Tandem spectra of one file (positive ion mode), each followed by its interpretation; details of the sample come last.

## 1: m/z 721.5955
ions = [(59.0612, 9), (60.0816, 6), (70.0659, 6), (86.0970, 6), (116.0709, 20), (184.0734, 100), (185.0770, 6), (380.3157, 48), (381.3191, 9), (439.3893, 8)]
Ion formula probably C40H83NO7P+. The selected precursor is its M+1 isotope peak. Confidence 0.85. Retention 513 s.

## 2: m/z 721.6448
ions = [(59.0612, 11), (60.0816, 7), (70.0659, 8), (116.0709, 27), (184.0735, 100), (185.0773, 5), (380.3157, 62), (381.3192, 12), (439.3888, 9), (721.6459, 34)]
Small ions: 116.0709 C5H10NO2+, 70.0659 C4H8N+, 60.0816 C3H10N+, 59.0612 C2H7N2+. No formula scored well. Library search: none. Retention 514 s.

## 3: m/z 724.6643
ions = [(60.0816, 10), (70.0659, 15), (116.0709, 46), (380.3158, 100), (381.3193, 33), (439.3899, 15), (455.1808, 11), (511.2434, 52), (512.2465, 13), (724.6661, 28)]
Small ions: 116.0709 C5H10NO2+, 70.0659 C4H8N+, 60.0816 C3H10N+. No formula scored well. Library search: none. Retention 514 s.

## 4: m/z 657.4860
ions = [(89.0603, 36), (95.0860, 17, "C7H11+"), (105.0703, 22, "C8H9+"), (133.0860, 24), (236.1492, 17), (283.2633, 25, "C18H35O2+"), (311.2946, 100, "C20H39O2+"), (312.2972, 22), (400.3072, 18), (418.2789, 22)]
Ion formula probably C39H70KO5+. Retention 514 s.

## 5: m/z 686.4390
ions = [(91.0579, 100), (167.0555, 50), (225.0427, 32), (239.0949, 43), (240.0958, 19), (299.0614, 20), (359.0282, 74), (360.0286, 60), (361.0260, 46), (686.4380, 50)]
No formula scored well. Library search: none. Retention 514 s.

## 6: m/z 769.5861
ions = [(81.0705, 9, "C6H9+"), (84.0814, 89, "C5H10N+"), (102.0917, 10, "C5H12NO+"), (120.0577, 20), (123.1171, 31), (166.1591, 43, "C11H20N+"), (311.2943, 20, "C20H39O2+"), (368.3521, 100, "C23H46NO2+"), (369.3555, 17), (733.6087, 10)]
Ion formula probably C43H82N2O7P+. This ion alone may not settle the call. Confidence 0.57. Retention 515 s.

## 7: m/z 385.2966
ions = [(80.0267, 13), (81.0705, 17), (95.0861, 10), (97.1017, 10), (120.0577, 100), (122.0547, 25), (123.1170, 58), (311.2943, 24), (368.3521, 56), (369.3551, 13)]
Small ions: 97.1017 C7H13+, 95.0861 C7H11+, 81.0705 C6H9+. No formula scored well. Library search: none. Retention 516 s.

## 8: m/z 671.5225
ions = [(69.0343, 19, "C4H5O+"), (89.0601, 5), (95.0859, 5, "C7H11+"), (105.0702, 5, "C8H9+"), (109.1015, 5, "C8H13+"), (155.0705, 11, "C8H11O3+"), (373.2826, 5), (387.2982, 14), (388.3015, 16), (671.5205, 100, "precursor")]
Ion formula probably C40H72NaO6+. Confidence 0.74. Retention 517 s.

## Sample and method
Organism: Mus musculus
Instrument: Q Exactive Plus
Study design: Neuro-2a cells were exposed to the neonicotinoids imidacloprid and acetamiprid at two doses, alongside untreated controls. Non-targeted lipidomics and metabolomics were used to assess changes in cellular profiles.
Strain: Neuro-2a
Material: cells
Treatment: imidacloprid
Title: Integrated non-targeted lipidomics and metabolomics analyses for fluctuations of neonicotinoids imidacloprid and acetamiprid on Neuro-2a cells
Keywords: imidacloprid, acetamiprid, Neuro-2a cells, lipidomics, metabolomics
